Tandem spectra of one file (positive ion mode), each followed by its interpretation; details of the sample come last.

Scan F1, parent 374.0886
m_z=95.049; abundance=5; ann=C6H7O+
m_z=105.033; abundance=4; ann=C7H5O+
m_z=107.049; abundance=13; ann=C7H7O+
m_z=117.033; abundance=3
m_z=123.044; abundance=5; ann=C7H7O2+
m_z=133.028; abundance=25; ann=C8H5O2+
m_z=134.096; abundance=8
m_z=135.044; abundance=14; ann=C8H7O2+
m_z=139.039; abundance=10; ann=C7H7O3+
m_z=145.028; abundance=5; ann=C9H5O2+
m_z=148.039; abundance=17; ann=C8H6NO2+
m_z=150.055; abundance=4
m_z=151.039; abundance=14; ann=C8H7O3+
m_z=161.023; abundance=12; ann=C9H5O3+
m_z=163.039; abundance=58; ann=C9H7O3+
m_z=176.034; abundance=8; ann=C9H6NO3+
m_z=178.049; abundance=9; ann=C9H8NO3+
m_z=179.034; abundance=100; ann=C9H7O4+
m_z=185.132; abundance=3
m_z=194.044; abundance=8; ann=C9H8NO4+
m_z=195.052; abundance=5
m_z=212.055; abundance=18; ann=C9H10NO5+
Assignment: Tentative composition C18H16NO8+. tR 0.7 min.

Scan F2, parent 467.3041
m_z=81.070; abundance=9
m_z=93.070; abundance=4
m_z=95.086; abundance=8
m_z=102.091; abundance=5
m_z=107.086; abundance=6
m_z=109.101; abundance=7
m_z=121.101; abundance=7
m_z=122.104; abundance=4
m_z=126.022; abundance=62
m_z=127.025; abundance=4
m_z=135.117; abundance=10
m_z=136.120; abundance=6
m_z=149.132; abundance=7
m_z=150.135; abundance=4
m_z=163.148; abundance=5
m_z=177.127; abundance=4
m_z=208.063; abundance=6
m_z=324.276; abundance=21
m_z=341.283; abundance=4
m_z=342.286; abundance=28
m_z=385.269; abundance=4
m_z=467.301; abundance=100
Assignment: [M+H-H2O]+ of C26H45NO5S: Taurolithocholic acid, CC(CCC(=O)NCCS(=O)(=O)O)C1CCC2C3CCC4CC(O)CCC4(C)C3CCC12C, or an isomer much like it. Class: Steroids and steroid derivatives. The selected precursor is its M+1 isotope peak. tR 0.6 min.

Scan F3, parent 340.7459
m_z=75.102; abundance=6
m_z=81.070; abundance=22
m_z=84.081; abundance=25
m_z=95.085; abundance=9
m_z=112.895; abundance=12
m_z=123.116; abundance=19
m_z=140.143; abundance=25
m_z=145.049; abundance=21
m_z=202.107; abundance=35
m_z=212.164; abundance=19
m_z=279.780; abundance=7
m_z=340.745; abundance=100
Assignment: By mass alone: 140.143 C9H18N+, 123.116 C9H15+, 95.085 C7H11+, 84.081 C5H10N+, 81.070 C6H9+. No formula scored well. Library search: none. tR 1.8 min.

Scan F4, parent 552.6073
m_z=75.908; abundance=1
m_z=83.085; abundance=1; ann=C6H11+
m_z=112.895; abundance=2
m_z=127.102; abundance=1
m_z=178.806; abundance=1
m_z=268.271; abundance=1
m_z=269.273; abundance=1
m_z=272.219; abundance=1
m_z=284.330; abundance=2; ann=C19H42N+
m_z=296.330; abundance=2; ann=C20H42N+
m_z=367.160; abundance=1
m_z=534.596; abundance=10; ann=C37H76N+ (loss of H2O)
m_z=552.605; abundance=100; ann=C37H78NO+ (precursor)
Assignment: Likely formula C37H77NO ([M+H]+, ion C37H78NO+). tR 1.4 min.
Possible structures for C37H77NO [M+H]+ (probability): CCCCCCCCCCCCCCCCCCN(C)CC(O)CCCCCCCCCCCCCCCC (in silico): 0.06; CCCCCCCCCCCCCCCCCCCNCC(O)CCCCCCCCCCCCCCCC (in silico): 0.04; not listed: 0.90

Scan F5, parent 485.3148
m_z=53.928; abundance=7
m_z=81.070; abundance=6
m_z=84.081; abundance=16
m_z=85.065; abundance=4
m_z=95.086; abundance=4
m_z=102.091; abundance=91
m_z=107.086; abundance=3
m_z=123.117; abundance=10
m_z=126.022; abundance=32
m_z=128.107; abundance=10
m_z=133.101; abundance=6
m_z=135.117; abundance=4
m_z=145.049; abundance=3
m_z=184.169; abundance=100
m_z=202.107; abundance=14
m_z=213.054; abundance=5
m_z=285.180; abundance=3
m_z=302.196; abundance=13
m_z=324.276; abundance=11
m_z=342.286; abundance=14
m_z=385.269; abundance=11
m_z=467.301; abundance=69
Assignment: Tentatively Taurolithocholic acid, CC(CCC(=O)NCCS(=O)(=O)O)C1CCC2C3CCC4CC(O)CCC4(C)C3CCC12C (C26H45NO5S, [M+H]+). Class: Steroids and steroid derivatives. The selected precursor is its M+1 isotope peak. tR 0.6 min.

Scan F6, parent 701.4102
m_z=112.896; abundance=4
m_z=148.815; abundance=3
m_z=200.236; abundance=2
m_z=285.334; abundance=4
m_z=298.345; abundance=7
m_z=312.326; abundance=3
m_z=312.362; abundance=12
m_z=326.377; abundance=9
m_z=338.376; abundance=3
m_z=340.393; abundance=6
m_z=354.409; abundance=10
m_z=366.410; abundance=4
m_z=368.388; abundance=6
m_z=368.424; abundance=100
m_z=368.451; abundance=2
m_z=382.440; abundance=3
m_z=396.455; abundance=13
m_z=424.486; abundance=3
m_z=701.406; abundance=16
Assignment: Tentative composition C42H63KO4P+. Another ion of the same compound would help confirm this. Some main peaks are unassigned, so the spectrum may be mixed. tR 0.9 min.

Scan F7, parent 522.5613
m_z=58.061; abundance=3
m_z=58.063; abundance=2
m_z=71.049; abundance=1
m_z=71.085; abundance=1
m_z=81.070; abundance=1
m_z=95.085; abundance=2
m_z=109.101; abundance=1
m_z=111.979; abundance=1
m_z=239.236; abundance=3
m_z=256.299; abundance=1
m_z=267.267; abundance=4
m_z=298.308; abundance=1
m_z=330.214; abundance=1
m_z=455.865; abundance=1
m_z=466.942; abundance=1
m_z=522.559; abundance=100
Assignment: By mass alone: 109.101 C8H13+, 95.085 C7H11+, 81.070 C6H9+, 71.085 C5H11+. No formula scored well. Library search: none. tR 1.0 min.

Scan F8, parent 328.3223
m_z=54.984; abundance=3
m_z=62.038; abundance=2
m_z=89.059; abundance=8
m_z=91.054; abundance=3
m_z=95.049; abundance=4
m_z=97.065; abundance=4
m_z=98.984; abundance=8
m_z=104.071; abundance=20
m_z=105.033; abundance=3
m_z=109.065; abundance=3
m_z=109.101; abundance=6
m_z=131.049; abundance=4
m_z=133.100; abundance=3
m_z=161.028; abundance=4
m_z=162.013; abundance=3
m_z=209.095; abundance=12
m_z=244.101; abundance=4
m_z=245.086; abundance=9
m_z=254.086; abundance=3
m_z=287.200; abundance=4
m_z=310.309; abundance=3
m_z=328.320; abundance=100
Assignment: Ion formula C20H42NO2+; adduct and structure open. tR 0.6 min.

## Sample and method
Mass spectrometer: Thermo Fusion
Sample: material: metabolite standards; method: positive ion mode; run type: standard
Title: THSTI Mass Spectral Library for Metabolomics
Keywords: metabolomics, standards
